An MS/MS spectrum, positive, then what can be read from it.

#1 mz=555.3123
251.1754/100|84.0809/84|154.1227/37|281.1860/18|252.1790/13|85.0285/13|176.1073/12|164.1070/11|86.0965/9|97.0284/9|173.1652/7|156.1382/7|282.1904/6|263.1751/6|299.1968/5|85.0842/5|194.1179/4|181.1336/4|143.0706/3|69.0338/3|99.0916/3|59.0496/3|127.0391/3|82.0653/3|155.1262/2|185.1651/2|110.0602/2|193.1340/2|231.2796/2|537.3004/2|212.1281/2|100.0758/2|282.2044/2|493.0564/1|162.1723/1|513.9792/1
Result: Ranked ion formulas (unconfirmed): C24H47N2O12+, score 0.67. If C24H47N2O12+: main product ions: 299.1968 C15H27N2O4+, 281.1860 C15H25N2O3+, 263.1751 C15H23N2O2+, 251.1754 C14H23N2O2+, 194.1179 C11H16NO2+, 176.1073 C11H14NO+, 173.1652 C9H21N2O+, 164.1070 C10H14NO+, 156.1382 C9H18NO+, 154.1227 C9H16NO+, 97.0284 C5H5O2+, 86.0965 C5H12N+, 85.0285 C4H5O2+, 84.0809 C5H10N+. Retention time: 0.6 min.

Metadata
Sample origin: Homo sapiens
MS platform: Q Exactive
Preparation in this study: Stool extracts, untargeted LC-MS/MS on a Q Exactive, positive mode, 2 µL injection; samples run in two plates with blanks and QC mixes.
Material: stool
Method: positive mode, Q Exactive
Clinical group: schizophrenia
Data set: Schizophrenia and aging study
